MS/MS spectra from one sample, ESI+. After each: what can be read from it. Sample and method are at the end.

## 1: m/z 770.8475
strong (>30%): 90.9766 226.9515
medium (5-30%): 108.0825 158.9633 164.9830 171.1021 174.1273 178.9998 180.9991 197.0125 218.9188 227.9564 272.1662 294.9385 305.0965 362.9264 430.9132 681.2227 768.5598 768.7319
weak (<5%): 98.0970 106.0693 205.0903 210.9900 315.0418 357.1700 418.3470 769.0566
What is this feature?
Likely salt cluster ion: C8H15O23P2Na10+. Retention 1499 s.

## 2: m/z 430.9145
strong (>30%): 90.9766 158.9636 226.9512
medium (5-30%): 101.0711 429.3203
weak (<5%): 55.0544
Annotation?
Likely salt cluster ion: C6H6O12Na7+. Retention 1501 s.

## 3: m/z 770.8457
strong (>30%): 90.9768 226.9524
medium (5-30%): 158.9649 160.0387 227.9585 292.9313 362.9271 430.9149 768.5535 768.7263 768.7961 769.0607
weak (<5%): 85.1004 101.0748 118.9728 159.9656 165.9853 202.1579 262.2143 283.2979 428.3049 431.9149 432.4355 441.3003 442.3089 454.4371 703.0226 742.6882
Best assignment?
Likely salt cluster ion: C8H15O23P2Na10+. Retention 1498 s.

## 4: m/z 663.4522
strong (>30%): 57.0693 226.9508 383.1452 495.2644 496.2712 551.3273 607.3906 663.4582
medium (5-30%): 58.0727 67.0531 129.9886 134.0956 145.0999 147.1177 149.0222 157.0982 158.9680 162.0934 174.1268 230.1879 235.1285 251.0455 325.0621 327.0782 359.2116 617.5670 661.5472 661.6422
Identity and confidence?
The ion is C42H64O4P+. Retention 1501 s.

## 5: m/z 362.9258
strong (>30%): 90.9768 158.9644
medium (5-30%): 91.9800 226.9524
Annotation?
Likely inorganic or metal-containing ion. Retention 1502 s.

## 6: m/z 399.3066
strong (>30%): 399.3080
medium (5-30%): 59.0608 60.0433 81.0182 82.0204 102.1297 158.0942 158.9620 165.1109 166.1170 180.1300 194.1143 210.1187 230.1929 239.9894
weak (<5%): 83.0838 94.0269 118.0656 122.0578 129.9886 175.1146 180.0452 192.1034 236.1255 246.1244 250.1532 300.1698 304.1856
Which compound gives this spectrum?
By mass alone: 118.0656 C8H8N+, 59.0608 C2H7N2+. Retention 1499 s.

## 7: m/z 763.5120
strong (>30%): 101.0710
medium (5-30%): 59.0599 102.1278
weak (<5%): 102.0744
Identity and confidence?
By mass alone: 102.1278 C6H16N+, 101.0710 C4H9N2O+, 59.0599 C2H7N2+. Retention 1503 s.

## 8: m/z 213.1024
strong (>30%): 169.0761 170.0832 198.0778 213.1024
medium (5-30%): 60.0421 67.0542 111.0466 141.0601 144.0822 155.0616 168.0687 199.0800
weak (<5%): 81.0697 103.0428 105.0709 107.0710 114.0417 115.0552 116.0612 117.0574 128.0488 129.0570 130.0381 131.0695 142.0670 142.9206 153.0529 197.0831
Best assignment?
Tentatively Harmine, COc1ccc2c(c1)[nH]c1c(C)nccc12 (C13H12N2O, [M+H]+). This spectrum alone may not be enough to confirm it. Retention 1502 s.
Assigned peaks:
- 213.1024 precursor
- 170.0832 C11H10N2+•
- 169.0761 C11H9N2+ loss of C2H4O
- 168.0687 C11H8N2+•
- 128.0488 C9H6N+ loss of C4H7NO
- 115.0552 C9H7+ loss of C4H6N2O
- 105.0709 C8H9+
- 81.0697 C6H9+
- 67.0542 C5H7+
Chance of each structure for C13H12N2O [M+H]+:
- Harmine, COc1ccc2c(c1)[nH]c1c(C)nccc12 (0.61)
- something else (0.39)

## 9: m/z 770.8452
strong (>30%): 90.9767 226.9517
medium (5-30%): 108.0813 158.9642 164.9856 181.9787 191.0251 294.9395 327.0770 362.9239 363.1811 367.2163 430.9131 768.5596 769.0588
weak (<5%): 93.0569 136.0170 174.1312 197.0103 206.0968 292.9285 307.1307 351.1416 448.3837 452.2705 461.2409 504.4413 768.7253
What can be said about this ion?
Likely salt cluster ion: C8H15O23P2Na10+. Retention 1500 s.

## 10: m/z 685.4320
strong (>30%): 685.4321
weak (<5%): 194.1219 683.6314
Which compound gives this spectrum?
Tentative composition C42H63NaO4P+. Another ion of the same compound would help confirm this. Retention 1500 s.

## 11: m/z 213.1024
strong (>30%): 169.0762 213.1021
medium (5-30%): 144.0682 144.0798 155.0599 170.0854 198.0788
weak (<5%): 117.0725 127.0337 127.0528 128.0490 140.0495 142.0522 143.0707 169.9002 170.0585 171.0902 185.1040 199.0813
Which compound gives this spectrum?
Tentatively Harmine, COc1ccc2c(c1)[nH]c1c(C)nccc12 (C13H12N2O, [M+H]+). This spectrum alone may not be enough to confirm it. Retention 1502 s.
Assigned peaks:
- 213.1021 precursor
- 198.0788 C12H10N2O+•
- 169.0762 C11H9N2+ loss of C2H4O
- 155.0599 C10H7N2+ loss of C3H6O
- 144.0682 C9H8N2+•
- 140.0495 C10H6N+ loss of C3H7NO
- 128.0490 C9H6N+ loss of C4H7NO
Chance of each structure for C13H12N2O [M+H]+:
- Harmine, COc1ccc2c(c1)[nH]c1c(C)nccc12 (0.61)
- something else (0.39)

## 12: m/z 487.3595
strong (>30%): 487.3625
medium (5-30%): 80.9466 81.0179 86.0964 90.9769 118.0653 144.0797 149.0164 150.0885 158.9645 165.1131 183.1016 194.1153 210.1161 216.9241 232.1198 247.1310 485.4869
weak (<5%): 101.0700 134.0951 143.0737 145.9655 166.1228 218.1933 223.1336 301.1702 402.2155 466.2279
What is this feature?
By mass alone: 166.1228 C10H16NO+, 118.0653 C8H8N+, 86.0964 C5H12N+. Commonly read as 86.0964 (leucine or isoleucine immonium), though other structures fit. Retention 1497 s.

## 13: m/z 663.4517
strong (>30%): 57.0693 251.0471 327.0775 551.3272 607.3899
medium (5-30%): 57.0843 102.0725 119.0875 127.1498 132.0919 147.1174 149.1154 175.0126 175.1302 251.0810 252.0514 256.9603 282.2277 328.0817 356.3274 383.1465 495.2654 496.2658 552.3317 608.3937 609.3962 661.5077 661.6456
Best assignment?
Tentatively Tris(2,4-di-tert-butylphenyl)phosphate, CC(C)(C)c1ccc(OP(=O)(Oc2ccc(C(C)(C)C)cc2C(C)(C)C)Oc2ccc(C(C)(C)C)cc2C(C)(C)C)c(C(C)(C)C)c1 or a related isomer (C42H63O4P, [M+H]+). Likely class: Organic phosphoric acids and derivatives. Retention 1502 s.
Assigned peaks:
- 607.3899 C38H56O4P+ loss of C4H8
- 551.3272 C34H48O4P+
- 495.2654 C30H40O4P+
- 327.0775 C18H16O4P+
- 251.0471 C12H12O4P+
- 147.1174 C11H15+
- 57.0693 C4H9+

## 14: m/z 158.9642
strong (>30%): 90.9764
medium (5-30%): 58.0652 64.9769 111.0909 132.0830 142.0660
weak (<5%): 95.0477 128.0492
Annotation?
Likely inorganic or metal-containing ion. A better scan would help confirm this. Retention 1498 s.

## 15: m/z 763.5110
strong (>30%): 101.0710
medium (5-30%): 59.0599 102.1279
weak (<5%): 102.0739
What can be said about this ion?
By mass alone: 102.1279 C6H16N+, 101.0710 C4H9N2O+, 59.0599 C2H7N2+. Retention 1501 s.

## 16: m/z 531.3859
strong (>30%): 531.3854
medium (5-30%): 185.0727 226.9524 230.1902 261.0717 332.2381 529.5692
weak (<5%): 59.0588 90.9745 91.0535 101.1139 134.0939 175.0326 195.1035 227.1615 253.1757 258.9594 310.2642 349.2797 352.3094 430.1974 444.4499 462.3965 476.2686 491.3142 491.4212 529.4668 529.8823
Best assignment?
No confident match or formula. Retention 1498 s.

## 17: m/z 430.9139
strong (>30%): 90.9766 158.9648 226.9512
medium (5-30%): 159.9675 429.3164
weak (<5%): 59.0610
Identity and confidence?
Likely salt cluster ion: C6H6O12Na7+. Retention 1502 s.

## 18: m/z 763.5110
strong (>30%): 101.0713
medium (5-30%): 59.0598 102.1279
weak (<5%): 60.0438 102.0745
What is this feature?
By mass alone: 102.1279 C6H16N+, 101.0713 C4H9N2O+, 59.0598 C2H7N2+. Retention 1500 s.

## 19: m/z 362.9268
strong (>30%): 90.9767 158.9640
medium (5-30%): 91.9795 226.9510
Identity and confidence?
Likely salt cluster ion: C5H5O10Na6+. Retention 1503 s.

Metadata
Species: Pseudomonas aeruginosa
MS platform: timsTOF Pro
Study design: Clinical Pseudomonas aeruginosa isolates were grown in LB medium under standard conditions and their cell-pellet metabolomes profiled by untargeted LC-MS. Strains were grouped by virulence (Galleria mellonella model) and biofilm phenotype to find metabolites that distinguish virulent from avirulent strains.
Run details: strain: isolate ZG8038581181; extract: methanol; medium: LB medium; material: bacterial cell pellet; method: reversed-phase C18 LC-MS, ESI positive, timsTOF Pro; time: grown to OD600 about 2
Data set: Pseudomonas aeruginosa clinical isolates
Keywords: Pseudomonas aeruginosa
Accession: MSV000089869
